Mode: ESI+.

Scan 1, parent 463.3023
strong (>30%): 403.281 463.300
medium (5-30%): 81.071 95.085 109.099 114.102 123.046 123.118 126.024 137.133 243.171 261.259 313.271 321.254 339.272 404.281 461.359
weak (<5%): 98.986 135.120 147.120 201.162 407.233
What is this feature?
Neutral losses: C2H4O2 to 403.281. Small ions: 137.133 C10H17+, 123.118 C9H15+, 123.046 C7H7O2+, 114.102 C5H12N3+, 81.071 C6H9+. RT = 7.6 min

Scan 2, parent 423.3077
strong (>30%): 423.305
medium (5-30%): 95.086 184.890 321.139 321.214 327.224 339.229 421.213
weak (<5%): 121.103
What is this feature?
Tentative composition C23H44NaO5+. RT = 7.4 min

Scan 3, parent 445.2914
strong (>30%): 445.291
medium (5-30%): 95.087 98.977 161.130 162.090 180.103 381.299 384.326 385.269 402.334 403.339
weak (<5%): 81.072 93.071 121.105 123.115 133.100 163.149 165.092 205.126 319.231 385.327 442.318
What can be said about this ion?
Small ions: 163.149 C12H19+, 93.071 C7H9+. RT = 6.8 min

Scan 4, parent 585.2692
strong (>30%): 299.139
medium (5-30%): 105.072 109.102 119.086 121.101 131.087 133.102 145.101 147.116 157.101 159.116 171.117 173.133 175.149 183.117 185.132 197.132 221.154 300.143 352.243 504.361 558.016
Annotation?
Small ions: 173.133 C13H17+, 171.117 C13H15+, 133.102 C10H13+, 131.087 C10H11+, 119.086 C9H11+, 109.102 C8H13+. RT = 7.5 min

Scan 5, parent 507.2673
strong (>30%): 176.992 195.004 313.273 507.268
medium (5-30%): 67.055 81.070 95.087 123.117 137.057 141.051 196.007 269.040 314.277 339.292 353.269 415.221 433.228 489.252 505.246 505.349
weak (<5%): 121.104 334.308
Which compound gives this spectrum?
Likely the lipid LPG 16:0 (C22H45O9P, [M+Na]+). RT = 7.3 min.
Assigned peaks: 507.268 C22H45NaO9P+ (precursor); 415.221 C19H37NaO6P+ loss of C3H8O3; 339.292 C21H39O3+; 313.273 C19H37O3+; 195.004 C3H9NaO6P+; 176.992 C3H7NaO5P+; 137.057 C6H10NaO2+; 123.117 C9H15+; 95.087 C7H11+; 81.070 C6H9+; 67.055 C5H7+

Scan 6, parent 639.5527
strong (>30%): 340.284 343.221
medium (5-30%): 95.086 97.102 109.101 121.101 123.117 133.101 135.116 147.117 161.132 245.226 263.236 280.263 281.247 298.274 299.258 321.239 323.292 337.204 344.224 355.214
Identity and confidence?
Small ions: 147.117 C11H15+, 123.117 C9H15+, 109.101 C8H13+, 97.102 C7H13+, 95.086 C7H11+. RT = 5.8 min

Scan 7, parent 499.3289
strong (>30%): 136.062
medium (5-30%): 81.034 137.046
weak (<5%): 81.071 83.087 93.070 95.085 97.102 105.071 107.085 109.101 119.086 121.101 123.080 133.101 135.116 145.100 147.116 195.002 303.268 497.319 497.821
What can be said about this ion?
Small ions: 81.034 C5H5O+. Candidate ion formulas, none certain: C26H48N2O5P+ (93% of fragment height). RT = 6.0 min

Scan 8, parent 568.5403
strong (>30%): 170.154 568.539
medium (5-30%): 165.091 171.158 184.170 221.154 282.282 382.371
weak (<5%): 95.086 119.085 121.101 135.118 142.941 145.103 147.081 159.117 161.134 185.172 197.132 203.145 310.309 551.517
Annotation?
Candidate ion formulas, none certain: C34H70N3O3+ (83% of fragment height); C39H70NO+ (66% of fragment height). If right, neutral C34H69N3O3, [M+H]+. Under C34H70N3O3+: fragment formulas: 551.517 C34H67N2O3+, 382.371 C24H48NO2+, 310.309 C20H40NO+, 282.282 C18H36NO+, 221.154 C14H21O2+, 203.145 C14H19O+, 184.170 C11H22NO+, 170.154 C10H20NO+, 165.091 C10H13O2+, 159.117 C12H15+, 147.081 C10H11O+. RT = 7.5 min

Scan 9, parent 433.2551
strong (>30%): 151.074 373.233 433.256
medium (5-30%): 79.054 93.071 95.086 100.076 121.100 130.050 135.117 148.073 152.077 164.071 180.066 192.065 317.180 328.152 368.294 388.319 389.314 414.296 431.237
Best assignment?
Ion formula C23H38NaO6+; adduct and structure open. A better scan would help confirm this. RT = 6.2 min

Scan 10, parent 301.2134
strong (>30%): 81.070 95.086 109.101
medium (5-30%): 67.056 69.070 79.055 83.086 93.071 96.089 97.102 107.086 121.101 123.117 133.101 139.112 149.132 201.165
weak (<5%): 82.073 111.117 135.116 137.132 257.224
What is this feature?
Tentative composition C18H30NaO2+. RT = 6.1 min.
Assigned peaks: 201.165 C15H21+; 149.132 C11H17+; 139.112 C9H15O+; 133.101 C10H13+; 123.117 C9H15+; 109.101 C8H13+; 107.086 C8H11+; 97.102 C7H13+; 95.086 C7H11+; 93.071 C7H9+; 83.086 C6H11+; 81.070 C6H9+; 79.055 C6H7+; 69.070 C5H9+

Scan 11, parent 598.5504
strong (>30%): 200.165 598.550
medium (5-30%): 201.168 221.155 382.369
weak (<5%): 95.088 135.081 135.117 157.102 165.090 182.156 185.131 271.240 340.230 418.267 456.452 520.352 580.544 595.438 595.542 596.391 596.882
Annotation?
Tentative composition C35H72N3O4+. RT = 7.3 min.
Assigned peaks: 598.550 C35H72N3O4+ (precursor); 382.369 C24H48NO2+; 221.155 C14H21O2+; 200.165 C11H22NO2+; 182.156 C11H20NO+

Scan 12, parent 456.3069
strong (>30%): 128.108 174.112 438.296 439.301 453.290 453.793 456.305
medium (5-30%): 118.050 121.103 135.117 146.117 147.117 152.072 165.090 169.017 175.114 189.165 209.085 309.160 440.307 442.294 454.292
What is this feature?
Neutral losses: H2O to 438.296. Small ions: 152.072 C8H10NO2+, 147.117 C11H15+, 118.050 C4H8NO3+. RT = 6.0 min

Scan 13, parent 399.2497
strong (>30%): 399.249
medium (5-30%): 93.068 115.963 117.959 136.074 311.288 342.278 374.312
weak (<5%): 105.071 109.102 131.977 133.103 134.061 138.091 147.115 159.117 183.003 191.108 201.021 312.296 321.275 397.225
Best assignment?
Small ions: 159.117 C12H15+, 133.103 C10H13+, 109.102 C8H13+, 105.071 C8H9+. RT = 6.8 min

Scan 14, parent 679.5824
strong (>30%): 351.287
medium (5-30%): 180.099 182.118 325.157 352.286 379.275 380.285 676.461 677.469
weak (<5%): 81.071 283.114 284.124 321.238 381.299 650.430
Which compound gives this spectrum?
Tentative composition C40H80NaO6+. This ion alone may not settle the call. RT = 7.0 min.
Assigned peaks: 381.299 C21H42NaO4+; 351.287 C20H40NaO3+

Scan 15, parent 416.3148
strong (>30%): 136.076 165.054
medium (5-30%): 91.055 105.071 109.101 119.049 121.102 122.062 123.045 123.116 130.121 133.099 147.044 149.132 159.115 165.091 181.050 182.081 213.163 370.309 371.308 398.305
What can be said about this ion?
Tentative composition C26H42NO3+. Class: Carboxylic acids and derivatives. RT = 6.0 min.
Possible structures (probability): 0.14 CCCCCC=CCC=CCCCCCCCNC(Cc1ccc(O)cc1)C(=O)O as [M+H]+ (in silico); 0.05 2-(heptadecanoylamino)-3-(4-hydroxyphenyl)propanoic acid, CCCCCCCCCCCCCCCCC(=O)NC(Cc1ccc(O)cc1)C(=O)O as [M+H-H2O]+; 0.81 none of these
Assigned peaks: 398.305 C26H40NO2+ loss of H2O; 370.309 C25H40NO+ loss of CH2O2; 213.163 C16H21+; 182.081 C9H12NO3+; 165.091 C10H13O2+; 149.132 C11H17+; 147.044 C9H7O2+; 136.076 C8H10NO+; 123.045 C7H7O2+; 119.049 C8H7O+; 109.101 C8H13+; 105.071 C8H9+; 91.055 C7H7+

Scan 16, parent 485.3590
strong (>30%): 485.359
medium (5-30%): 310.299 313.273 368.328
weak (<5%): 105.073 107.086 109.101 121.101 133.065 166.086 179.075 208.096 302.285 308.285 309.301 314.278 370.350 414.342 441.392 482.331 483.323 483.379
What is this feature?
Tentative composition C29H50NaO4+. This ion alone may not settle the call. RT = 6.8 min

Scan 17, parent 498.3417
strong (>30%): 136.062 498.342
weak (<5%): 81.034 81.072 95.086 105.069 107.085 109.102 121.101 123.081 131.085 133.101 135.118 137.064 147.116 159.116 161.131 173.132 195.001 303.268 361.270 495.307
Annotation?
Tentative composition C28H44N5O3+. RT = 6.0 min.
Assigned peaks: 498.342 C28H44N5O3+ (precursor); 136.062 C5H6N5+; 95.086 C7H11+; 81.034 C5H5O+

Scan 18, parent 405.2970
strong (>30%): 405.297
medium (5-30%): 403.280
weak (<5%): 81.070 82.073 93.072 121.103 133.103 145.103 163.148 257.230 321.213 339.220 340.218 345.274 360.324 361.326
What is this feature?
Small ions: 145.103 C11H13+, 81.070 C6H9+. RT = 7.1 min

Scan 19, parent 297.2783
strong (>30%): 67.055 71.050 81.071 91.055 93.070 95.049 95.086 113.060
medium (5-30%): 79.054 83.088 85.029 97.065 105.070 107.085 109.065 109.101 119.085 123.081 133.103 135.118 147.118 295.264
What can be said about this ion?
C19H37O2+; most likely C19H36O2 as [M+H]+. No structure assigned. RT = 6.7 min.
Assigned peaks: 147.118 C11H15+; 123.081 C8H11O+; 119.085 C9H11+; 113.060 C6H9O2+; 109.101 C8H13+; 109.065 C7H9O+; 107.085 C8H11+; 105.070 C8H9+; 97.065 C6H9O+; 95.086 C7H11+; 95.049 C6H7O+; 93.070 C7H9+; 91.055 C7H7+; 85.029 C4H5O2+; 81.071 C6H9+; 79.054 C6H7+; 71.050 C4H7O+; 67.055 C5H7+

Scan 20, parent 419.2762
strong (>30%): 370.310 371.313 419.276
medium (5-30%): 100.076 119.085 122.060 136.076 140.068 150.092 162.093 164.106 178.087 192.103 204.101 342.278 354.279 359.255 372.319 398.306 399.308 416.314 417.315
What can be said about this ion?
Neutral losses: C2H4O2 to 359.255. RT = 6.6 min

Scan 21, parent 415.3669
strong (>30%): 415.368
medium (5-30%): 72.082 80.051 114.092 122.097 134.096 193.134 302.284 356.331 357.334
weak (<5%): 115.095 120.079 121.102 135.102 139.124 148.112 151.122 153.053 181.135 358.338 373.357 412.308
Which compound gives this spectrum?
Tentative composition C27H47N2O+. RT = 7.4 min.
Assigned peaks: 415.368 C27H47N2O+ (precursor); 373.357 C25H45N2+ loss of C2H2O; 356.331 C25H42N+ loss of C2H5NO; 302.284 C21H36N+; 193.134 C11H17N2O+; 181.135 C10H17N2O+; 148.112 C10H14N+; 139.124 C8H15N2+; 134.096 C9H12N+; 122.097 C8H12N+; 114.092 C6H12NO+; 80.051 C5H6N+; 72.082 C4H10N+

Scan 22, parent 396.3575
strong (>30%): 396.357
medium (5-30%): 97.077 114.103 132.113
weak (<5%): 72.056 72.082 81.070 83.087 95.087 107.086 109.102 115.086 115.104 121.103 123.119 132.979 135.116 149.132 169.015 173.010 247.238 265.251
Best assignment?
Small ions: 132.113 C5H14N3O+, 115.086 C5H11N2O+, 109.102 C8H13+, 107.086 C8H11+, 97.077 C5H9N2+, 95.087 C7H11+, 81.070 C6H9+. Candidate ion formulas, none certain: C23H46N3O2+ (73% of fragment height). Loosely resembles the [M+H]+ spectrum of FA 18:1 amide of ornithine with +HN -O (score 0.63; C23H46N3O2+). RT = 6.3 min
